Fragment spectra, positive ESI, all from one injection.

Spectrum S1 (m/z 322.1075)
strong (>30%): 121.0650 [C8H9O+]
medium (5-30%): 93.0703 [C7H9+] 174.0549 [C10H8NO2+] 202.0497 [C11H8NO3+] 322.1074 [precursor]
ID: Best ion formula, uncertain: C19H16NO4+. Estimated probability 0.80. Retention time: 3.2 min.

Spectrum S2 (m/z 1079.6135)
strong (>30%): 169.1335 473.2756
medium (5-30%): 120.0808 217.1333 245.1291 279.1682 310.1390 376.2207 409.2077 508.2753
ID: Fragments with one fitting formula: 169.1335 C9H17N2O+, 120.0808 C8H10N+. Possible markers: 120.0808 (phenylalanine immonium). No confident formula. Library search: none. Retention time: 3.2 min.

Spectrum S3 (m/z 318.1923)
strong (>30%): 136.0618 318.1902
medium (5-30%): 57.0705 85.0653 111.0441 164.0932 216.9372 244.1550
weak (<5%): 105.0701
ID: Fragments with one fitting formula: 164.0932 C7H10N5+, 136.0618 C5H6N5+, 111.0441 C6H7O2+, 85.0653 C5H9O+, 57.0705 C4H9+. Possible markers: 136.0618 (protonated adenine). Ranked ion formulas (unconfirmed): C16H24N5O2+ 0.26. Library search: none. Retention time: 3.3 min.

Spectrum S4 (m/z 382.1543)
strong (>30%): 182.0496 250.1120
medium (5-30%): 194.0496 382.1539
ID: [M+H]+ of C16H23N5O4S, probably CSc1nc(NCC=C(C)C)c2ncn(C3OC(CO)C(O)C3O)c2n1. Class: Purine nucleosides. Estimated probability 0.78. Retention time: 3.3 min.
Structure candidates for C16H23N5O4S [M+H]+, most likely first: CSc1nc(NCC=C(C)C)c2ncn(C3OC(CO)C(O)C3O)c2n1 (78%); not listed (22%)

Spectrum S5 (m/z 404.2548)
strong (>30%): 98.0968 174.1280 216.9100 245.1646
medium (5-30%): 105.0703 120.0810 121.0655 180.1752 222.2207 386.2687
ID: Fragments with one fitting formula: 174.1280 C12H16N+, 121.0655 C8H9O+, 120.0810 C8H10N+, 105.0703 C8H9+, 98.0968 C6H12N+. No confident formula. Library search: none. Retention time: 3.3 min.

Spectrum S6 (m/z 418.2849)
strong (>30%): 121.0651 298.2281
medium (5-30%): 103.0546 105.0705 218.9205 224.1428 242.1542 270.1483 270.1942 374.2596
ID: Ranked ion formulas (unconfirmed): C27H36N3O+ 0.86. Top candidate: [M+H]+ of C27H35N3O. Assuming C27H36N3O+: main product ions: 374.2596 C25H32N3+, 298.2281 C19H28N3+, 242.1542 C16H20NO+, 121.0651 C8H9O+, 105.0705 C8H9+, 103.0546 C8H7+. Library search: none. Retention time: 3.3 min.

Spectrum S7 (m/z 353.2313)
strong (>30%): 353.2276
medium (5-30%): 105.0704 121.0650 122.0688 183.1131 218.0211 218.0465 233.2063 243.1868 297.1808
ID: Fragments with one fitting formula: 121.0650 C8H9O+, 105.0704 C8H9+. No confident formula. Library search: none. Retention time: 3.3 min.

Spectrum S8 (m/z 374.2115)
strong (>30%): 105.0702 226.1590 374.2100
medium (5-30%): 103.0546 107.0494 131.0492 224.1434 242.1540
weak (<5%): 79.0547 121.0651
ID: Ranked ion formulas (unconfirmed): C25H28NO2+ 0.89. Assuming C25H28NO2+: fragments: 242.1540 C16H20NO+, 226.1590 C16H20N+, 224.1434 C16H18N+, 131.0492 C9H7O+, 121.0651 C8H9O+, 107.0494 C7H7O+, 105.0702 C8H9+, 103.0546 C8H7+, 79.0547 C6H7+. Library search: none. Retention time: 3.5 min.

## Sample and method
Source: Staphylococcus
MS platform: Q Exactive HF
Preparation in this study: Butanol extraction of culture supernatant; LC-MS/MS on Q Exactive HF.
Medium: BHI
Dataset: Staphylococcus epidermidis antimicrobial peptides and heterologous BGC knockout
Keywords: Antimicrobial Peptides, Non-targeted Metabolomics
